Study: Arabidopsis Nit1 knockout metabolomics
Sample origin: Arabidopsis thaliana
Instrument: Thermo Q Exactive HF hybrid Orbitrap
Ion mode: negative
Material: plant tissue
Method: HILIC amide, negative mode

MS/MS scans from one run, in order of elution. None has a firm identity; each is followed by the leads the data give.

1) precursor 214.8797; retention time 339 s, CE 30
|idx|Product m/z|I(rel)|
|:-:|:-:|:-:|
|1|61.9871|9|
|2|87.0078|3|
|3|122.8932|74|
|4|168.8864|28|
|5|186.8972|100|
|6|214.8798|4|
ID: Likely inorganic or metal-containing ion.

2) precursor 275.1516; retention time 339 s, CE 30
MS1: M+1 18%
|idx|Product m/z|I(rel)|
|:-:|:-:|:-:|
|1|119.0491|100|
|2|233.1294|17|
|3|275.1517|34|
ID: [M-H]- of C14H20N4O2, probably Coumaroyl agmatine, NC(N)=NCCCCNC(=O)C=Cc1ccc(O)cc1. Class: Cinnamic acids and derivatives.
Chance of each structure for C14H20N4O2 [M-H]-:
  0.76 Coumaroyl agmatine, NC(N)=NCCCCNC(=O)C=Cc1ccc(O)cc1
  0.24 none of these

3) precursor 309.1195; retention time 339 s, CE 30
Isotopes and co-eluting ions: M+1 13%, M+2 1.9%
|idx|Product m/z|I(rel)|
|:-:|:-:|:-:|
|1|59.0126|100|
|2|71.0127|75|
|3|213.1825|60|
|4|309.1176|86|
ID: Tentative composition C12H21O9-.
Chance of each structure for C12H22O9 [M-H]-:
  0.27 alpha-Rhap-(1->3)-Rhap, CC1OC(OC2C(O)C(C)OC(O)C2O)C(O)C(O)C1O
  0.07 CC1OC(OC2C(C)OC(O)C(O)C2O)C(O)C(O)C1O
  0.07 CC1OC(OC2COC(CO)C(O)C2O)C(O)C(O)C1O
  0.59 none of these

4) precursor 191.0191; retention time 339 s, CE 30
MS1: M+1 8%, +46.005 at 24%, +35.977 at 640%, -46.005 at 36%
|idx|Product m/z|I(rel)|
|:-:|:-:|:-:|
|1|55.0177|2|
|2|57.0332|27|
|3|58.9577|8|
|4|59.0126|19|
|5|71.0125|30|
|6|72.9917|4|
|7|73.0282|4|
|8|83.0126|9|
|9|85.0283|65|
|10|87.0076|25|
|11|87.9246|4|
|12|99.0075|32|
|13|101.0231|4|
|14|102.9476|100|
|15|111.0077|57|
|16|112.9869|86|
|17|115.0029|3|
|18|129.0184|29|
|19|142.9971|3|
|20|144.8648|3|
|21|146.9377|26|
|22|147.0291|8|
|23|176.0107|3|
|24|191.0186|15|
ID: The ion is C6H7O7-.

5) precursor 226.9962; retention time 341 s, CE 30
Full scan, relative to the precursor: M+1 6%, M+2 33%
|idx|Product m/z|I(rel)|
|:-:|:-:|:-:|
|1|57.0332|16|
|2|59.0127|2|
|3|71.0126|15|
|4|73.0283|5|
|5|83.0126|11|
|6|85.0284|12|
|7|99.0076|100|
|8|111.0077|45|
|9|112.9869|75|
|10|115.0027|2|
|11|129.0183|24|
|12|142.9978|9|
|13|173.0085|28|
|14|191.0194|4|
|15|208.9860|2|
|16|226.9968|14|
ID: Likely formula C6H9ClO7 ([M-H]-, ion C6H8ClO7-).
Chance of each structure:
  0.08 O=C1OC(C(O)CO)C2(O)OC12O as [M+Cl]-
  0.07 5-[(1S)-1,2-dihydroxyethyl]-4-hydroperoxyoxolane-2,3-dione, O=C1OC(C(O)CO)C(OO)C1=O as [M+Cl]-
  0.06 5-[(1S)-1,2-dihydroxyethyl]-3,3-dihydroxyoxolane-2,4-dione, O=C1OC(C(O)CO)C(=O)C1(O)O as [M+Cl]-
  0.04 O=C(O)C(O)C(O)C(Cl)C(O)C(=O)O as [M-H]- (in silico)
  0.75 none of these

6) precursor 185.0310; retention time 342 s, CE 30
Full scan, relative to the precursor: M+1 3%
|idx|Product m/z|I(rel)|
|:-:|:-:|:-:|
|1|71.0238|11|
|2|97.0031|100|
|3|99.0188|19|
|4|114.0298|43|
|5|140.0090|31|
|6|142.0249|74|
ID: Neutral losses: HNCO to 142.0249, CH3NO to 140.0090. Tentative composition C5H5N4O4-.

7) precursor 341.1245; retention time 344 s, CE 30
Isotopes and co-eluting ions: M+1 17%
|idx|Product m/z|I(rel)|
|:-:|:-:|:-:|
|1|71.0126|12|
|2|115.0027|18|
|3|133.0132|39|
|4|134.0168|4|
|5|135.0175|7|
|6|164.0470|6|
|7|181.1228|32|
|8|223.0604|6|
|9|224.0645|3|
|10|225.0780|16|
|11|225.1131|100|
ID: Likely formula C16H22O8 ([M-H]-, ion C16H21O8-).

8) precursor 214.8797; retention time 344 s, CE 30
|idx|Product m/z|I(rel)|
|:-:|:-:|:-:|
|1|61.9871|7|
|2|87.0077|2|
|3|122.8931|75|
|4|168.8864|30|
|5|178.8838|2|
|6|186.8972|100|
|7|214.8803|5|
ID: Likely inorganic or metal-containing ion.

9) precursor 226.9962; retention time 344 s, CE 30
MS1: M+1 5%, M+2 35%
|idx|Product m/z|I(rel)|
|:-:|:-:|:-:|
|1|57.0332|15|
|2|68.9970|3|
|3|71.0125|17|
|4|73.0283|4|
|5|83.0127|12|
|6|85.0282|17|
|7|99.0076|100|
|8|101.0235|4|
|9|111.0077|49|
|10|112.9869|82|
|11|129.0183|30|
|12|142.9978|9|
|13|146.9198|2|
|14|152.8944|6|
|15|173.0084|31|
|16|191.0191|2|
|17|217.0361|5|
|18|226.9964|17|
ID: Likely formula C6H9ClO7 ([M-H]-, ion C6H8ClO7-).
Chance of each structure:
  0.08 O=C1OC(C(O)CO)C2(O)OC12O as [M+Cl]-
  0.07 5-[(1S)-1,2-dihydroxyethyl]-4-hydroperoxyoxolane-2,3-dione, O=C1OC(C(O)CO)C(OO)C1=O as [M+Cl]-
  0.06 5-[(1S)-1,2-dihydroxyethyl]-3,3-dihydroxyoxolane-2,4-dione, O=C1OC(C(O)CO)C(=O)C1(O)O as [M+Cl]-
  0.04 O=C(O)C(O)C(O)C(Cl)C(O)C(=O)O as [M-H]- (in silico)
  0.75 none of these

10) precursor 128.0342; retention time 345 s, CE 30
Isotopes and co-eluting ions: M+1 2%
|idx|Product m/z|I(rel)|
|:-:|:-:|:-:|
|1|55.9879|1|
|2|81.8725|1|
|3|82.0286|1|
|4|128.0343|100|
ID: Neutral losses: CH2O2 to 82.0286. The ion is C5H6NO3-. This scan alone may not settle the call.

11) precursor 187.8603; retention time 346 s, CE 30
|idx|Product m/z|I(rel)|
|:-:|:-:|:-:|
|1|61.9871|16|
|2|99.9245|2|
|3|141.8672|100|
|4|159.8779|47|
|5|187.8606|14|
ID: Likely inorganic or metal-containing ion.

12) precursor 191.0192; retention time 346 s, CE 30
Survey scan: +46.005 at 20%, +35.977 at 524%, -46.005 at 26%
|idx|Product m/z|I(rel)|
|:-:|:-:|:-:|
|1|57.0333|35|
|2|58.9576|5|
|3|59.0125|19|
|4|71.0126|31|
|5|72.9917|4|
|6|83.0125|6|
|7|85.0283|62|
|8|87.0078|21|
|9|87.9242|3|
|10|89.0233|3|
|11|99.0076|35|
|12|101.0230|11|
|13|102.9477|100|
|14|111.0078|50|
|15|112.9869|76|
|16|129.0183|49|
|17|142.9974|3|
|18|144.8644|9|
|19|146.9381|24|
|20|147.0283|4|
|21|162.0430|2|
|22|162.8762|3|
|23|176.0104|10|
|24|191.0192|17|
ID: Assigned ions: 129.0183 C5H5O4-, 112.9869 C4HO4-, 111.0078 C5H3O3-, 85.0283 C4H5O2-. The ion is C6H7O7-.

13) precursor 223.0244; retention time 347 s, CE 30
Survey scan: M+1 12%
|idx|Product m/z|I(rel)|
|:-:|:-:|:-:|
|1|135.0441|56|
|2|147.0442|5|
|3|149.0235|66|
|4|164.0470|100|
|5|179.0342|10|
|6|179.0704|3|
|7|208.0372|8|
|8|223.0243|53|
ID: Neutral losses: C2H2O3 to 149.0235. Fragment formulas: 179.0342 C9H7O4-, 149.0235 C8H5O3-, 135.0441 C8H7O2-. Likely formula C10H8O6 ([M-H]-, ion C10H7O6-).

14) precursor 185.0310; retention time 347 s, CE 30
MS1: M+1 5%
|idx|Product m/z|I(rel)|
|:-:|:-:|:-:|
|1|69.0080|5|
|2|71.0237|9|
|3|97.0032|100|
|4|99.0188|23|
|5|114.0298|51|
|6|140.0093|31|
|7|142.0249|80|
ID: Neutral losses: HNCO to 142.0249, CH3NO to 140.0093. Fragments: 142.0249 C4H4N3O3-, 140.0093 C4H2N3O3-, 114.0298 C3H4N3O2-, 97.0032 C3HN2O2-. Tentative composition C5H5N4O4-.

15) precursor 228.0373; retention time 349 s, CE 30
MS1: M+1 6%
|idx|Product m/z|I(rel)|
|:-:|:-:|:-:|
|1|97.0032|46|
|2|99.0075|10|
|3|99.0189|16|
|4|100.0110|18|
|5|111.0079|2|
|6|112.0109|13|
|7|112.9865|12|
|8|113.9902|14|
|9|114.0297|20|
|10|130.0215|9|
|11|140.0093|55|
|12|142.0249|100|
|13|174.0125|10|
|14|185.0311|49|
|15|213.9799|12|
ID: Neutral losses: HNCO to 185.0311. Peaks explained: 142.0249 C4H4N3O3-, 140.0093 C4H2N3O3-. Tentative composition C6H6N5O5-.

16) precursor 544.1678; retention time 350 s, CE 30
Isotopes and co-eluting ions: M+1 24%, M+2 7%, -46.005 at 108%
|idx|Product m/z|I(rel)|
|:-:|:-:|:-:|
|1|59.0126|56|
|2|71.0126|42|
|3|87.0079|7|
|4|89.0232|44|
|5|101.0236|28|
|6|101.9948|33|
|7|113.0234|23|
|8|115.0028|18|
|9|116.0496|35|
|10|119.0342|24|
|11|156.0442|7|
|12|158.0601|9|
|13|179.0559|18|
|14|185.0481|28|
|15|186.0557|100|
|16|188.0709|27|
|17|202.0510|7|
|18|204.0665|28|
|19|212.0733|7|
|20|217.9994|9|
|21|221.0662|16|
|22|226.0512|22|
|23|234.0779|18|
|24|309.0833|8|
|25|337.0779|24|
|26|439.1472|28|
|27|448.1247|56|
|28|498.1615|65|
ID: Main product ions: 448.1247 C21H22NO10-, 186.0557 C11H8NO2-. Tentative composition C23H30NO14-.

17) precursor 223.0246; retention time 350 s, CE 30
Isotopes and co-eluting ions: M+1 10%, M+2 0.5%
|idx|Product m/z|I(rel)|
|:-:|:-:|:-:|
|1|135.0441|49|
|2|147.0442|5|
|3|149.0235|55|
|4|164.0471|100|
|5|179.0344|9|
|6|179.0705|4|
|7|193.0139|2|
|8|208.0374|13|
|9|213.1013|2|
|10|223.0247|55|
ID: Neutral losses: C2H2O3 to 149.0235. Likely formula C10H8O6 ([M-H]-, ion C10H7O6-).

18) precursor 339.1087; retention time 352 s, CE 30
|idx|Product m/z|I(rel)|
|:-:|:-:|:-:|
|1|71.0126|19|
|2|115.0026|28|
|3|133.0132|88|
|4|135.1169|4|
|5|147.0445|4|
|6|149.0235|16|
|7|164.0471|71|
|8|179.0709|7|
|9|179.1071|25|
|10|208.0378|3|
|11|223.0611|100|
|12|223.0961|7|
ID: Likely formula C16H20O8 ([M-H]-, ion C16H19O8-). The spectrum may be mixed.

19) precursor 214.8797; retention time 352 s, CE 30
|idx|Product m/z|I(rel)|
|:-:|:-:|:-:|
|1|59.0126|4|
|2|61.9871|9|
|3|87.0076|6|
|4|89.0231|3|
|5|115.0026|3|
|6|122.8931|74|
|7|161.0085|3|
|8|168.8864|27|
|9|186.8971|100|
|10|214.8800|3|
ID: Likely inorganic or metal-containing ion.
